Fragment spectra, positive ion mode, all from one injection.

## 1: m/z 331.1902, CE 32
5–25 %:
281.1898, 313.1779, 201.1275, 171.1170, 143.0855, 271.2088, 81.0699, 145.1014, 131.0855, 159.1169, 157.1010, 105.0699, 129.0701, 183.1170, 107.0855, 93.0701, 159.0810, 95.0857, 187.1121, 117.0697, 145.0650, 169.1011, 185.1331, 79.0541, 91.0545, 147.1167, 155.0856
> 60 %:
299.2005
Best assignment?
The ion is C20H27O4+. Estimated probability 1.00. The spectrum may be mixed. RT = 10.8 min.
Peak formulas, by exact mass: 79.0541: C6H7+; 81.0699: C6H9+; 91.0545: C7H7+; 93.0701: C7H9+; 95.0857: C7H11+; 105.0699: C8H9+; 107.0855: C8H11+; 117.0697: C9H9+; 129.0701: C10H9+; 131.0855: C10H11+; 143.0855: C11H11+; 145.0650: C10H9O+; 145.1014: C11H13+; 147.1167: C11H15+; 155.0856: C12H11+; 157.1010: C12H13+; 159.0810: C11H11O+; 159.1169: C12H15+; 169.1011: C13H13+; 171.1170: C13H15+; 183.1170: C14H15+; 185.1331: C14H17+; 187.1121: C13H15O+; 201.1275: C14H17O+

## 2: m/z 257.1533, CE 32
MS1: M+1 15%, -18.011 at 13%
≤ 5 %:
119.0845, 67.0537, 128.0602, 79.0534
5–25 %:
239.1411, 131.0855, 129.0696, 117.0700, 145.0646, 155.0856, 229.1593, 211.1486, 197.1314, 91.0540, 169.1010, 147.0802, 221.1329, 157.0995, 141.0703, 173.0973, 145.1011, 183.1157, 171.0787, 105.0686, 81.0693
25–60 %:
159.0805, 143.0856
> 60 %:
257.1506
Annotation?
Mass differences fit CO to 229.1593, 2 H2O to 221.1329, CH2O2 to 211.1486, C2H4O2 to 197.1314. By mass alone: 169.1010 C13H13+, 155.0856 C12H11+, 145.1011 C11H13+, 143.0856 C11H11+, 141.0703 C11H9+, 131.0855 C10H11+, 129.0696 C10H9+, 117.0700 C9H9+, 91.0540 C7H7+. Commonly read as 91.0540 (benzyl or tropylium), though other structures fit. No formula scored well. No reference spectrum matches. RT = 10.8 min

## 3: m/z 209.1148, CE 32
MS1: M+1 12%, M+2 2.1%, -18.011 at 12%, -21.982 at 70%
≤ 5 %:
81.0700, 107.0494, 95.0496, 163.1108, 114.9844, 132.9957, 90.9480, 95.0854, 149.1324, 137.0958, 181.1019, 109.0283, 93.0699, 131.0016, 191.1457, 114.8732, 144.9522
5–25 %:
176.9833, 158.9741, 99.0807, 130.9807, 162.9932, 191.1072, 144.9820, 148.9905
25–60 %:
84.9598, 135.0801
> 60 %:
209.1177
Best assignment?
By mass alone: 137.0958 C9H13O+, 135.0801 C9H11O+, 99.0807 C6H11O+, 95.0854 C7H11+, 81.0700 C6H9+. No formula scored well. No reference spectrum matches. RT = 10.9 min

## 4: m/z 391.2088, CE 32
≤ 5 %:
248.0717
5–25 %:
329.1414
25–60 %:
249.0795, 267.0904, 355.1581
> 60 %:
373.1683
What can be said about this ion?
Best ion formula, uncertain: C20H32NaO6+. A better scan would help confirm this. The spectrum may be mixed. RT = 10.8 min

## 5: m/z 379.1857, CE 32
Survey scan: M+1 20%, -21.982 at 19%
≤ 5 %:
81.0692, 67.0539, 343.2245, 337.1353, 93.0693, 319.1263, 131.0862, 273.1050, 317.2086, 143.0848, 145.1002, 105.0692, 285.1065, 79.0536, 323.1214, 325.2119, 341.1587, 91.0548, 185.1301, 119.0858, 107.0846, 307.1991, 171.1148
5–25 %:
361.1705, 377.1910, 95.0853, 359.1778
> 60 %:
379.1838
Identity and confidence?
By mass alone: 131.0862 C10H11+, 119.0858 C9H11+, 95.0853 C7H11+, 93.0693 C7H9+, 91.0548 C7H7+, 67.0539 C5H7+. No formula scored well. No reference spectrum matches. RT = 10.8 min

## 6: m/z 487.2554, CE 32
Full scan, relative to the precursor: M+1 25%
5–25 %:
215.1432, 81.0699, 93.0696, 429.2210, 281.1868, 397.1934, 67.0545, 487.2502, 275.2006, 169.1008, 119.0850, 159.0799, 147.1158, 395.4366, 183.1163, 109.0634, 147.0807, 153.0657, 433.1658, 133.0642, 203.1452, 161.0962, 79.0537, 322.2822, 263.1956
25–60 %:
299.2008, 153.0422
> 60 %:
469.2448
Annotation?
Best ion formula, uncertain: C25H35N4O6+. Estimated probability 0.77. RT = 10.9 min.
Peak formulas, by exact mass: 67.0545: C5H7+; 79.0537: C6H7+; 81.0699: C6H9+; 93.0696: C7H9+; 119.0850: C9H11+; 133.0642: C9H9O+; 147.0807: C10H11O+; 153.0422: C7H7NO3+•; 153.0657: C7H9N2O2+; 159.0799: C11H11O+; 161.0962: C11H13O+; 169.1008: C13H13+; 183.1163: C14H15+; 215.1432: C15H19O+; 275.2006: C18H27O2+; 281.1868: C15H25N2O3+; 299.2008: C20H27O2+; 469.2448: C25H33N4O5+ (H2O lost); 487.2502: C25H35N4O6+ (precursor)

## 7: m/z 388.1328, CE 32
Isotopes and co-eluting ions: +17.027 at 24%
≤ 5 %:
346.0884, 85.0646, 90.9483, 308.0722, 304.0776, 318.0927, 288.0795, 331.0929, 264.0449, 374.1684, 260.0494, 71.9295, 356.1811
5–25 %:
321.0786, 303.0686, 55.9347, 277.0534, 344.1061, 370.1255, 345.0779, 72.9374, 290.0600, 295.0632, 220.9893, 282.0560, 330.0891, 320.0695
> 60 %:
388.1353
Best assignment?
Likely iron adduct ion: FeC17H31NO3Cl+. Estimated probability 0.81. RT = 10.8 min

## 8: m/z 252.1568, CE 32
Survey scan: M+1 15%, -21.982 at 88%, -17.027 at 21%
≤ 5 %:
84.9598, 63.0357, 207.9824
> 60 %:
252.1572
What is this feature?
The ion is C12H23NNaO3+. Another ion of the same compound would help confirm this. RT = 10.8 min

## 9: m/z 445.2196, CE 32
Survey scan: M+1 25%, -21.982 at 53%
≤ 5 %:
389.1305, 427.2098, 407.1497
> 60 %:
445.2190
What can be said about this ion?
Best ion formula, uncertain: C23H34NaO7+. Another ion of the same compound would help confirm this. RT = 10.8 min

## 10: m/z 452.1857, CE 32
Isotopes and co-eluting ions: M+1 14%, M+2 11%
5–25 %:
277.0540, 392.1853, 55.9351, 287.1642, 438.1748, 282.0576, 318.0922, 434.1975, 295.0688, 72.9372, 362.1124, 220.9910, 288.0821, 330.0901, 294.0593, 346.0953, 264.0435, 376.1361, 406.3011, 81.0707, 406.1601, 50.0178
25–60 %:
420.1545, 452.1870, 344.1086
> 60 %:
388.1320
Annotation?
Best ion formula, uncertain: C21H35KNO5S+. Another ion of the same compound would help confirm this. RT = 10.8 min

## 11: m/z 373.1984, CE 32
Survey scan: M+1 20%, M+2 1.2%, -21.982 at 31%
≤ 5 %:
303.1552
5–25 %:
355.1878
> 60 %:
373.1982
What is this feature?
Likely formula C20H30O5 ([M+Na]+, ion C20H30NaO5+). Estimated probability 0.96. RT = 10.9 min.
Candidates for C20H30O5 [M+Na]+, with the chance of each: 0.15 C=CC1(C)CC(=O)C2(O)C(C)(O1)C(O)C=C1C(C)(C)CCC(O)C12C; 0.12 CC(C)=CCC1C(=O)C(C(=O)C(C)C)C(=O)C1(O)C(=O)CCC(C)C; 0.73 other
Peak formulas, by exact mass: 355.1878: C20H28NaO4+ (H2O lost); 373.1982: C20H30NaO5+ (precursor)

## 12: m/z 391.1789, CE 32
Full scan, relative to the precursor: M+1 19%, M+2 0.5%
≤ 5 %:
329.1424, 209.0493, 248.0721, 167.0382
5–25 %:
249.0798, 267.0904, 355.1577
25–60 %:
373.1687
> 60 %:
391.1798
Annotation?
Mass differences fit H2O to 373.1687, 2 H2O to 355.1577. No formula scored well. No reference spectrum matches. RT = 10.8 min

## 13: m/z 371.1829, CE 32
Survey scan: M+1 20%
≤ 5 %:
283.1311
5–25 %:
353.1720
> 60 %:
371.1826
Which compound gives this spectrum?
The ion is C20H28NaO5+. Estimated probability 0.92. RT = 10.9 min.
Peak formulas, by exact mass: 283.1311: C16H20NaO3+ (C4H8O2 lost); 353.1720: C20H26NaO4+ (H2O lost); 371.1826: C20H28NaO5+ (precursor)

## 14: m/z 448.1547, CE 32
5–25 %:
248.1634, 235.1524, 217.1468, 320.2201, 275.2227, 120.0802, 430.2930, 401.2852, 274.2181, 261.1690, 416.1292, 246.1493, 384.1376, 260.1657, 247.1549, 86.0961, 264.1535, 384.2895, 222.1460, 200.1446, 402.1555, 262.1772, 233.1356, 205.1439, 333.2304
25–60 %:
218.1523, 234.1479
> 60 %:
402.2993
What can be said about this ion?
By mass alone: 86.0961 C5H12N+. No formula scored well. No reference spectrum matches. The spectrum may be mixed. RT = 10.8 min

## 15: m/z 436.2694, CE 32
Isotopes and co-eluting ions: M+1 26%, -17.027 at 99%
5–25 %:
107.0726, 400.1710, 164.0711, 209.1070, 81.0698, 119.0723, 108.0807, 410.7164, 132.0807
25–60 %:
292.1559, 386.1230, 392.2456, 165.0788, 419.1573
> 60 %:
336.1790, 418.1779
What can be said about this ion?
Best ion formula, uncertain: C24H38NO6+. A better scan would help confirm this. RT = 10.9 min

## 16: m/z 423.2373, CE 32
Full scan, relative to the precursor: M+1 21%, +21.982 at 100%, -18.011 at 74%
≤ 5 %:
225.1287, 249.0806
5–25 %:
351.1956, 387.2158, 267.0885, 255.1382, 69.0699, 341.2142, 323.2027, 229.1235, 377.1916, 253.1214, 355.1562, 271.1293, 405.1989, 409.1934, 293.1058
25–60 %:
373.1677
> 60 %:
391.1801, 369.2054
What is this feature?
Best ion formula, uncertain: C23H35O7+. A better scan would help confirm this. Some main peaks are unassigned, so the spectrum may be mixed. RT = 10.8 min

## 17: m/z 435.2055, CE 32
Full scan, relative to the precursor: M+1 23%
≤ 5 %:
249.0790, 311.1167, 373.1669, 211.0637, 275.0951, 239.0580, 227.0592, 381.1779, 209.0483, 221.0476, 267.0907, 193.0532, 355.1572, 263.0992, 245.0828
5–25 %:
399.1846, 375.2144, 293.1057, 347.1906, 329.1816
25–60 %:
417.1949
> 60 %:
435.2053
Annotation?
Mass differences fit H2O to 417.1949, 2 H2O to 399.1846. No formula scored well. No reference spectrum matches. RT = 10.9 min

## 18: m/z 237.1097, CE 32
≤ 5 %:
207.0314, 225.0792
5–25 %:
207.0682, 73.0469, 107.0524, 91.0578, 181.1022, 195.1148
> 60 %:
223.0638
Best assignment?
Reads as siloxane background ion. Estimated probability 0.95. The spectrum may be mixed. RT = 10.9 min

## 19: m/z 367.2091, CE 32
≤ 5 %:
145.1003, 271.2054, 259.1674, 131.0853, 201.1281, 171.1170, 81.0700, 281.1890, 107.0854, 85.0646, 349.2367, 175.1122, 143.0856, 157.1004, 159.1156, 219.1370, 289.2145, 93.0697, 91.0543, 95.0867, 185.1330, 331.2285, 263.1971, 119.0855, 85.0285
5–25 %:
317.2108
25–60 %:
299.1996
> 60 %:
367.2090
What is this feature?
Best ion formula, uncertain: C18H32NaO6+. The spectrum may be mixed. RT = 10.8 min

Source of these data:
Sample origin: Homo sapiens
Mass spectrometer: Thermo Q Exactive HF-X Orbitrap
Study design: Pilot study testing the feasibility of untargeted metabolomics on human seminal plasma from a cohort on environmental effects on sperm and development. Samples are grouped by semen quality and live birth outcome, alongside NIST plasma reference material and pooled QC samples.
Birth outcome: Not-live birth
Material: seminal plasma
Clinical group: normal semen quality
Sample: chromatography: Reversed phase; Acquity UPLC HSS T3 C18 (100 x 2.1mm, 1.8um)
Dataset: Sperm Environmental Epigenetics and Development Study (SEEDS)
